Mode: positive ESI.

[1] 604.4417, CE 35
+++ (>50%): [89.060 / 587.415 [C32H59O9+ (NH3 lost)] / 133.086 / 305.247 [C20H33O2+]]
++ (15-50%): [261.221 [C18H29O+] / 604.440 [C32H62NO9+ (precursor)] / 121.064 [C8H9O+] / 447.259 [C22H39O9+ (C10H23N lost)] / 87.044 [C4H7O2+] / 349.273 / 177.112 / 165.091 [C10H13O2+]]
+ (<15%): [85.101 [C6H13+] / 147.080 [C10H11O+] / 278.232 [C14H32NO4+] / 288.298 / 564.312 / 263.165 [C16H23O3+] / 104.918 / 228.269 [C15H34N+] / 140.862 / 572.948]
Interpretation: C32H62NO9+; most likely C32H58O9 as [M+NH4]+. No structure assigned. Observed at 2.3 min.
Structure candidates for C32H58O9 [M+NH4]+, most likely first: CCCCCCCCCCc1ccc(OCCOCCOCCOCCOCCOCCOCCOCCO)cc1 (in silico) 0.10 | something else 0.90

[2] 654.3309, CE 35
+++ (>50%): [637.305 [C33H51O8P2+ (NH3 lost)] / 581.242 [C29H43O8P2+ (C4H11N lost)]]
++ (15-50%): [525.180 [C25H35O8P2+ (C8H19N lost)] / 337.023 [C11H15O8P2+] / 393.087 [C15H23O8P2+]]
+ (<15%): [518.322 / 469.118 [C21H27O8P2+ (C12H27N lost)] / 459.248 / 147.117 [C11H15+] / 104.107 / 184.073 [C5H15NO4P+] / 239.046 [C11H12O4P+] / 83.049 [C5H7O+] / 258.279 / 89.059 / 133.086]
Interpretation: [M+NH4]+ of C33H50O8P2; best candidate, uncertain: CC(C)(C)c1ccc(OP2(=O)OCC3(CO2)COP(=O)(Oc2ccc(C(C)(C)C)cc2C(C)(C)C)OC3)c(C(C)(C)C)c1. Class: Organic phosphoric acids and derivatives. Observed at 2.4 min.
Structure candidates for C33H50O8P2 [M+NH4]+, most likely first: CC(C)(C)c1ccc(OP2(=O)OCC3(CO2)COP(=O)(Oc2ccc(C(C)(C)C)cc2C(C)(C)C)OC3)c(C(C)(C)C)c1 0.65 | something else 0.35

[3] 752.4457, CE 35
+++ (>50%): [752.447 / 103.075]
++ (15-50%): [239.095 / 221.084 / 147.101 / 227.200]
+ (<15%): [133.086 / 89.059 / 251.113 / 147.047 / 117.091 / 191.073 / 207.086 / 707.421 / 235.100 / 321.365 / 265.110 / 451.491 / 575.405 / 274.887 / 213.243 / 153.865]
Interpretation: Fragments with one fitting formula: 147.101 C7H15O3+, 117.091 C6H13O2+, 103.075 C5H11O2+, 89.059 C4H9O2+. Possible markers: 89.059 (polyethylene glycol unit). No confident formula. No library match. Observed at 2.3 min.

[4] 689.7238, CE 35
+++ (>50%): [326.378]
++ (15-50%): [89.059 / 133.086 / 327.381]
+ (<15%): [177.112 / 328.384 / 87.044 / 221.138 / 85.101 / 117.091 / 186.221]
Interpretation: Fragments with one fitting formula: 89.059 C4H9O2+, 87.044 C4H7O2+. Possible markers: 89.059 (polyethylene glycol unit). No confident formula. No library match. The spectrum may be mixed. Observed at 2.3 min.

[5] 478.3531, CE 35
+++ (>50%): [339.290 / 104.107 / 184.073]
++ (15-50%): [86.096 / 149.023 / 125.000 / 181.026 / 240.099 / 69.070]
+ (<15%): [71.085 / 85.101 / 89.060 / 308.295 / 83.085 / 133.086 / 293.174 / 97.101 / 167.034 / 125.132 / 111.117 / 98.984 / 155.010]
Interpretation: Fragments with one fitting formula: 104.107 C5H14NO+, 97.101 C7H13+, 89.060 C4H9O2+, 86.096 C5H12N+, 85.101 C6H13+, 83.085 C6H11+, 71.085 C5H11+, 69.070 C5H9+. Possible markers: 104.107 (choline). No confident formula. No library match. Observed at 2.5 min.

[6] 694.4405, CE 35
+++ (>50%): [614.484 / 597.457 [C31H65O10+ (H3NO3S lost)] / 89.059 [C4H9O2+]]
++ (15-50%): [133.086]
+ (<15%): [415.254 [C18H39O10+] / 177.112 / 271.263 [C17H35O2+] / 315.289 [C19H39O3+] / 85.101 [C6H13+] / 230.247 [C14H32NO+] / 221.138 [C10H21O5+] / 117.091 [C6H13O2+] / 87.044 / 553.431 / 283.175 / 327.201 / 97.101 / 131.070 / 371.228]
Interpretation: C31H68NO13S+; most likely C31H64O13S as [M+NH4]+. No structure assigned. Observed at 2.0 min.
Structure candidates for C31H64O13S [M+NH4]+, most likely first: CCCCCCCCCCCCCOCCOCCOCCOCCOCCOCCOCCOCCOCCOS(=O)(=O)O 0.35 | something else 0.65

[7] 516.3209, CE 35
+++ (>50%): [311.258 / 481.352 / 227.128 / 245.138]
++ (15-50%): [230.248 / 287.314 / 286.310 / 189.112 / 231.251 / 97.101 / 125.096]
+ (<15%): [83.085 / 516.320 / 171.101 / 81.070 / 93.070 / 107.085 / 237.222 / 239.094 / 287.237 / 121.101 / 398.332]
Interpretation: Fragments with one fitting formula: 171.101 C9H15O3+, 125.096 C8H13O+, 121.101 C9H13+, 107.085 C8H11+, 97.101 C7H13+, 93.070 C7H9+, 83.085 C6H11+, 81.070 C6H9+. Tentative formulas, best first: C24H52ClNO6P+ 0.09. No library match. The spectrum may be mixed. Observed at 2.7 min.

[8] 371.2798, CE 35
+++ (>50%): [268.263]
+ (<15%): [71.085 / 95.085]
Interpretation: Best ion formula, uncertain: C21H39O5+. This ion alone may not settle the call. The spectrum may be mixed. Observed at 2.2 min.

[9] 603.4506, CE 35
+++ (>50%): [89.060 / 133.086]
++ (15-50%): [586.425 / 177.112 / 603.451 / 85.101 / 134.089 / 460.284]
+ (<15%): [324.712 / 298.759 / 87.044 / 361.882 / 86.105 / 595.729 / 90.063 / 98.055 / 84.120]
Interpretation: C29H64NO11+; most likely C29H60O11 as [M+NH4]+. No structure assigned. What was isolated is the M+1 isotope of that ion. Observed at 2.0 min.

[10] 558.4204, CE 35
+++ (>50%): [89.060 [C4H9O2+] / 133.086]
++ (15-50%): [541.394 [C27H57O10+ (NH3 lost)] / 177.112 / 85.101 [C6H13+]]
+ (<15%): [117.091 [C6H13O2+] / 227.200 [C14H27O2+] / 558.421 [C27H60NO10+ (precursor)] / 215.201 [C13H27O2+] / 221.138 [C10H21O5+] / 87.044 [C4H7O2+] / 415.256 / 73.028 [C3H5O2+] / 73.065 [C4H9O+] / 259.226 [C15H31O3+] / 171.174 [C11H23O+] / 497.372 / 436.027 / 203.815 / 397.072 / 231.741]
Interpretation: [M+NH4]+ of C27H56O10; best candidate, uncertain: CCCCCCCCCOCCOCCOCCOCCOCCOCCOCCOCCOCCO. Observed at 2.0 min.
Structure candidates for C27H56O10 [M+NH4]+, most likely first: CCCCCCCCCOCCOCCOCCOCCOCCOCCOCCOCCOCCO 0.51 | something else 0.49

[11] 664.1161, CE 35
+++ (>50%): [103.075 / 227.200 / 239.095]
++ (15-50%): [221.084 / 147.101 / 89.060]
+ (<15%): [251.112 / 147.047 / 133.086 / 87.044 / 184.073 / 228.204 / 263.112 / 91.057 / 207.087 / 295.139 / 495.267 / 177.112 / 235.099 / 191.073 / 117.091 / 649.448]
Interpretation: Fragments with one fitting formula: 147.101 C7H15O3+, 117.091 C6H13O2+, 103.075 C5H11O2+, 89.060 C4H9O2+, 87.044 C4H7O2+. Possible markers: 89.060 (polyethylene glycol unit). No confident formula. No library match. The spectrum may be mixed. Observed at 2.3 min.

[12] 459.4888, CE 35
+++ (>50%): [230.248 [C14H32NO+]]
Interpretation: Best ion formula, uncertain: C28H63N2O2+. Observed at 2.1 min.

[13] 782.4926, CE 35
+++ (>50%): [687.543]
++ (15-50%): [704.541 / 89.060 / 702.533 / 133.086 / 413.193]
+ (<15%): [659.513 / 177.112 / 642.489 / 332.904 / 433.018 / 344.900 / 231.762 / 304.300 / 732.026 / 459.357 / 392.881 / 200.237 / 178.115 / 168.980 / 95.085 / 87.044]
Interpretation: Mass differences fit SO3 to 702.533. Fragments with one fitting formula: 95.085 C7H11+, 89.060 C4H9O2+, 87.044 C4H7O2+. Possible markers: 89.060 (polyethylene glycol unit). No confident formula. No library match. Observed at 2.0 min.

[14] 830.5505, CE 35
+++ (>50%): [830.554 [C42H82NNaO11P+ (precursor)] / 184.073 / 647.486]
++ (15-50%): [771.478 [C39H73NaO11P+ (C3H9N lost)] / 227.200 [C14H27O2+]]
+ (<15%): [532.337 / 822.209 / 133.086 / 251.152 / 298.065 / 583.850 / 398.778 / 147.817 / 323.685 / 342.255 / 105.907 / 89.059 / 141.012 / 101.930]
Interpretation: Best ion formula, uncertain: C42H82NNaO11P+. This ion alone may not settle the call. Observed at 2.5 min.

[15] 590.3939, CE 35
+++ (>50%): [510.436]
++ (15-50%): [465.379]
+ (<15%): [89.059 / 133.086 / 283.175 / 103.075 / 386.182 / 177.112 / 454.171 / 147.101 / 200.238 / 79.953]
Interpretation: Mass differences fit SO3 to 510.436. Fragments with one fitting formula: 103.075 C5H11O2+, 89.059 C4H9O2+. No confident formula. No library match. Observed at 2.1 min.

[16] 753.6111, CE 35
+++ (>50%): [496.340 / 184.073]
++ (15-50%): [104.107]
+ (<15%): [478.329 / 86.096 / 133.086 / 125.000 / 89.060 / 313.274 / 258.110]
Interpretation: Fragments with one fitting formula: 104.107 C5H14NO+, 86.096 C5H12N+. Possible markers: 104.107 (choline). No confident formula. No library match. Observed at 2.4 min.

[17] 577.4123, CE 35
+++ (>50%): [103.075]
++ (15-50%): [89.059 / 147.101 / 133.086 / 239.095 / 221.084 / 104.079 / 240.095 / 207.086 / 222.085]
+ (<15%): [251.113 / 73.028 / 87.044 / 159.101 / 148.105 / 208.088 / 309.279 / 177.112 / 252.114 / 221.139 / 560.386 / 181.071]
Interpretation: Fragments with one fitting formula: 159.101 C8H15O3+, 147.101 C7H15O3+, 103.075 C5H11O2+, 89.059 C4H9O2+, 87.044 C4H7O2+, 73.028 C3H5O2+. Possible markers: 89.059 (polyethylene glycol unit). No confident formula. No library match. The spectrum may be mixed. Observed at 2.5 min.

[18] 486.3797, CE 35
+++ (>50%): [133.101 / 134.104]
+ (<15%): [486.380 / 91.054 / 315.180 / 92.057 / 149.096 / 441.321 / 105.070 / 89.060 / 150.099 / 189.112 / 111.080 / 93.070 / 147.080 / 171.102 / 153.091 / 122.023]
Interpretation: Fragments with one fitting formula: 149.096 C10H13O+, 91.054 C7H7+. No confident formula. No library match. The spectrum may be mixed. Observed at 2.4 min.

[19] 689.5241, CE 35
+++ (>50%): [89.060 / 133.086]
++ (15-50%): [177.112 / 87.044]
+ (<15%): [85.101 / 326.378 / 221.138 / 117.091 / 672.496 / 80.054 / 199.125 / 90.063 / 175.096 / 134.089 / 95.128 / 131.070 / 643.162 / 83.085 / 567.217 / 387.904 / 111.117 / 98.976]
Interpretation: Fragments with one fitting formula: 117.091 C6H13O2+, 89.060 C4H9O2+, 87.044 C4H7O2+, 85.101 C6H13+. Possible markers: 89.060 (polyethylene glycol unit). No confident formula. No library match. The spectrum may be mixed. Observed at 2.3 min.

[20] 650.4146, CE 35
+++ (>50%): [553.431 [C29H61O9+ (H3NO3S lost)] / 570.457 / 89.059 [C4H9O2+]]
++ (15-50%): [133.086 / 371.228 [C16H35O9+] / 177.112]
+ (<15%): [85.101 [C6H13+] / 271.263 [C17H35O2+] / 230.248 [C14H32NO+] / 315.289 [C19H39O3+] / 117.091 [C6H13O2+] / 87.044 [C4H7O2+] / 221.138 / 97.101 / 509.406 / 283.175 / 227.237 / 327.201 / 200.237]
Interpretation: Tentatively CCCCCCCCCCCCCOCCOCCOCCOCCOCCOCCOCCOCCOS(=O)(=O)O or a related isomer (C29H60O12S, [M+NH4]+). Observed at 2.1 min.
Structure candidates for C29H60O12S [M+NH4]+, most likely first: CCCCCCCCCCCCCOCCOCCOCCOCCOCCOCCOCCOCCOS(=O)(=O)O 0.40 | something else 0.60

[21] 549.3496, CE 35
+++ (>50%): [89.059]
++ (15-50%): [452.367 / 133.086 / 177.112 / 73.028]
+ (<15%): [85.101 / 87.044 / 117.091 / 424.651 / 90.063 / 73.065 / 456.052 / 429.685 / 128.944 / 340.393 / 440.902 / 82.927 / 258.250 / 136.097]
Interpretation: Fragments with one fitting formula: 117.091 C6H13O2+, 89.059 C4H9O2+, 87.044 C4H7O2+, 85.101 C6H13+, 73.065 C4H9O+, 73.028 C3H5O2+. Possible markers: 89.059 (polyethylene glycol unit). No confident formula. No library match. The spectrum may be mixed. Observed at 2.0 min.

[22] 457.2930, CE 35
+++ (>50%): [457.292 [C26H42NaO5+ (precursor)]]
+ (<15%): [315.156 [C17H24NaO4+ (C9H18O lost)] / 331.151 [C17H24NaO5+ (C9H18 lost)] / 171.005 / 395.697 / 306.326 / 342.107 / 237.832 / 71.061 / 156.912 / 139.907 / 328.842]
Interpretation: C26H42NaO5+; most likely C26H42O5 as [M+Na]+. No structure assigned. This scan alone may not settle the call. Observed at 2.6 min.
Structure candidates for C26H42O5 [M+Na]+, most likely first: CCCCCCCCCOC(=O)c1ccccc1C(=O)OCC(CCCC)CCOC 0.09 | CCCCCCCCCOC(=O)c1ccccc1C(=O)OCCCCCCCCCO (in silico) 0.06 | something else 0.85

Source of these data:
Source: Homo sapiens
MS platform: Obitrap ID-X Tribrid
Method: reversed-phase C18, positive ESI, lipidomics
Time: 2-10 days (fresh, pre-placement)
Clinical group: deceased body donor
Material: tibial bone
Decomposition stage: Fresh
Data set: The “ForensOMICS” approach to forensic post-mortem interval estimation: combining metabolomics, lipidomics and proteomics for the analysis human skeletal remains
